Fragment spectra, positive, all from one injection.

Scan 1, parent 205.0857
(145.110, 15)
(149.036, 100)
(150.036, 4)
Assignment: Tentative composition C12H13O3+. A better scan would help confirm this. Some main peaks are unassigned, so the spectrum may be mixed. Retention 6.3 min.

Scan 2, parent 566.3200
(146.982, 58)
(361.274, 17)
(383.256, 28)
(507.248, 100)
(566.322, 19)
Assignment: Probably LPC 20:4, C28H50NO7P, as [M+Na]+. Retention 6.6 min.
Fragment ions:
- 146.982: C2H5NaO4P+
- 361.274: C23H37O3+
- 507.248: C25H41NaO7P+ (loss of C3H9N)
- 566.322: precursor

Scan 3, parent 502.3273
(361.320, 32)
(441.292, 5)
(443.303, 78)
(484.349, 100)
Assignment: Tentative composition C26H49NO6P+. A better scan would help confirm this. Retention 7.0 min.

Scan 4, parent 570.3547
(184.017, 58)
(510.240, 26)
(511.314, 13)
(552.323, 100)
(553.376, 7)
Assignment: Probably LPC 22:5, C30H52NO7P, as [M+H]+. A better scan would help confirm this. Retention 7.1 min.
Fragment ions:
- 184.017: C7H7NO3P+
- 552.323: C30H49O7P+•

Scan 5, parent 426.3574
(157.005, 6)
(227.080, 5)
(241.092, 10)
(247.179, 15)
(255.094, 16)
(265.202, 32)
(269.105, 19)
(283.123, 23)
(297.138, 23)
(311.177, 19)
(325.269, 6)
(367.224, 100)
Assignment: The ion is C25H48NO4+. A better scan would help confirm this. Some main peaks are unassigned, so the spectrum may be mixed. Retention 7.5 min.

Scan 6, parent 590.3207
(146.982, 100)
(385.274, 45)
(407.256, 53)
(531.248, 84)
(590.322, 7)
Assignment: Tentatively the lipid LPC 22:6 (C30H50NO7P, [M+Na]+). Retention 6.4 min.
Fragment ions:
- 146.982: C2H5NaO4P+
- 385.274: C25H37O3+
- 531.248: C27H41NaO7P+ (loss of C3H9N)
- 590.322: precursor

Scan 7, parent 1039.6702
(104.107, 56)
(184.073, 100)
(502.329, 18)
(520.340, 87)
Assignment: Tentative composition C52H101N2O14P2+. Likely class: Glycerophospholipids. Retention 6.9 min.
Fragment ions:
- 104.107: C5H14NO+
- 184.073: C5H15NO4P+

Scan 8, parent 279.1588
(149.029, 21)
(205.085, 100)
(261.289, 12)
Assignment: C16H23O4+; most likely C16H22O4 as [M+H]+. No structure assigned. Likely class: Benzene and substituted derivatives. A better scan would help confirm this. Retention 7.5 min.
Fragment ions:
- 205.085: C12H13O3+ (loss of C4H10O)
Possible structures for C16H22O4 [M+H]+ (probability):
- Dibutyl phthalate, CCCCOC(=O)c1ccccc1C(=O)OCCCC 0.30
- Diisobutyl phthalate, CC(C)COC(=O)c1ccccc1C(=O)OCC(C)C 0.06
- Octyl hydrogen phthalate, CCCCCCCCOC(=O)c1ccccc1C(=O)O 0.04
- not listed 0.60

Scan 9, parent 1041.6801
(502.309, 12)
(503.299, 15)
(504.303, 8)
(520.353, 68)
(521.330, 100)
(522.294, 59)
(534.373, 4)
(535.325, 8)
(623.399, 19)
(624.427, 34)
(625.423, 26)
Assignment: Tentative composition C52H101N2O14P2+. What was isolated is the M+2 isotope of that ion. Retention 6.9 min.

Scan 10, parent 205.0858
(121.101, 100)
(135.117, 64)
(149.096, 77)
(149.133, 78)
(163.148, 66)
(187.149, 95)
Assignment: Tentative composition C12H13O3+. Retention 7.5 min.

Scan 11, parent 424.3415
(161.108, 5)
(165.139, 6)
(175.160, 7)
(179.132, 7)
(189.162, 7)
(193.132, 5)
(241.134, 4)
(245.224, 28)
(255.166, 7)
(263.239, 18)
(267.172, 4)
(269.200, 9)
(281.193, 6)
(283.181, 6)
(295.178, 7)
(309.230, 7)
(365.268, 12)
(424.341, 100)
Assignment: Tentative composition C25H46NO4+. Retention 6.6 min.

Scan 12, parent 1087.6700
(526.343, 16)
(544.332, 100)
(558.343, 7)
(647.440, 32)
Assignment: The ion is C56H101N2O14P2+. A better scan would help confirm this. Some main peaks are unassigned, so the spectrum may be mixed. Retention 6.8 min.

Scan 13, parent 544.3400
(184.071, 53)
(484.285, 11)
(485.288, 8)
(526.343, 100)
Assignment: Tentative composition C28H51NO7P+. A better scan would help confirm this. Some main peaks are unassigned, so the spectrum may be mixed. Retention 6.7 min.

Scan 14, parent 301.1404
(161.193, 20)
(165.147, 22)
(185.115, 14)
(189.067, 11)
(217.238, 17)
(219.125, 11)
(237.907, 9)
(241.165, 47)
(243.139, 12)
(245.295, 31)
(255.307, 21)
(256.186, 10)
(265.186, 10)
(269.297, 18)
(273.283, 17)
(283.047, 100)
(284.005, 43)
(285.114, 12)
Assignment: Tentative composition C16H22NaO4+. Some main peaks are unassigned, so the spectrum may be mixed. Retention 6.5 min.

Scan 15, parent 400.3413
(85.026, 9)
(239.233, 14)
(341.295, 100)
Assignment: Tentative composition C23H46NO4+. A better scan would help confirm this. Retention 7.4 min.

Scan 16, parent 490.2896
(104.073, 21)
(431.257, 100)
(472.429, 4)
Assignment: Lipid LPC 14:0 (C22H46NO7P, [M+Na]+); chains and positions are not fixed. A better scan would help confirm this. Retention 6.4 min.
Fragment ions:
- 431.257: C22H40O6P+ (loss of H6NNaO)

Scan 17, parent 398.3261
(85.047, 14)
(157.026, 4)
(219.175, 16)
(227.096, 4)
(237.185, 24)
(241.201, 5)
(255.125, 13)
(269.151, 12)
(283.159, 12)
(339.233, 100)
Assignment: The ion is C23H44NO4+. A better scan would help confirm this. Some main peaks are unassigned, so the spectrum may be mixed. Retention 6.3 min.

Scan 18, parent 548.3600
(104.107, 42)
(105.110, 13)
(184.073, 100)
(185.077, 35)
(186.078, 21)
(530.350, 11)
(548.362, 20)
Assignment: Tentatively the lipid LPC 20:3 (C28H52NO7P, [M+H]+). What was isolated is the M+2 isotope of that ion. Retention 7.4 min.

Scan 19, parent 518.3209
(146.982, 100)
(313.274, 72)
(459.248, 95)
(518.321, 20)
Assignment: Tentatively the lipid LPC 16:0 (C24H50NO7P, [M+Na]+). Retention 7.3 min.
Fragment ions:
- 146.982: C2H5NaO4P+
- 313.274: C19H37O3+
- 459.248: C21H41NaO7P+ (loss of C3H9N)
- 518.321: precursor

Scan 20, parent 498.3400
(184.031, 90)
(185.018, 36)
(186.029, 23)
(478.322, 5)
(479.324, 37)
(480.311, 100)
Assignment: Tentative composition C27H48NO7+. A better scan would help confirm this. Retention 7.3 min.

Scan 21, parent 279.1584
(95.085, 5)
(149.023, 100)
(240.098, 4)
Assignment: Tentatively Dibutyl phthalate, CCCCOC(=O)c1ccccc1C(=O)OCCCC or a related isomer (C16H22O4, [M+H]+). Likely class: Benzene and substituted derivatives. Retention 6.8 min.
Fragment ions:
- 95.085: C7H11+
- 149.023: C8H5O3+
Possible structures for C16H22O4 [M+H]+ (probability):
- Dibutyl phthalate, CCCCOC(=O)c1ccccc1C(=O)OCCCC 0.51
- Diisobutyl phthalate, CC(C)COC(=O)c1ccccc1C(=O)OCC(C)C 0.07
- MEHP, CCCCC(CC)COC(=O)c1ccccc1C(=O)O 0.05
- not listed 0.37

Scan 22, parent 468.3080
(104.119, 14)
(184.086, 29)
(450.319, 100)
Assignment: The ion is C22H47NO7P+. A better scan would help confirm this. Some main peaks are unassigned, so the spectrum may be mixed. Retention 6.3 min.

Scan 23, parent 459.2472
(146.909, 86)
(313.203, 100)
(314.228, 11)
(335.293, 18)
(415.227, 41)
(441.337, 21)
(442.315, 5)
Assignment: Tentative composition C21H41NaO7P+. A better scan would help confirm this. Retention 7.7 min.

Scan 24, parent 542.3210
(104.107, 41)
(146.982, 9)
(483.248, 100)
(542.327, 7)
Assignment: C26H50NNaO7P+; most likely C26H50NO7P as [M+Na]+. No structure assigned. Likely class: Glycerophospholipids. Retention 7.2 min.
Fragment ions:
- 104.107: C5H14NO+
- 146.982: C2H5NaO4P+
- 483.248: C23H41NaO7P+ (loss of C3H9N)
- 542.327: precursor

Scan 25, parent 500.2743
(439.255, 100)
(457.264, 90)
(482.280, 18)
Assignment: The ion is C23H44NNaO7P+. A better scan would help confirm this. Some main peaks are unassigned, so the spectrum may be mixed. Retention 7.1 min.

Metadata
Species: Homo sapiens
Mass spectrometer: LTQ Velos ETD
Material: blood plasma
Method: LC-MS/MS lipidomics positive mode
Clinical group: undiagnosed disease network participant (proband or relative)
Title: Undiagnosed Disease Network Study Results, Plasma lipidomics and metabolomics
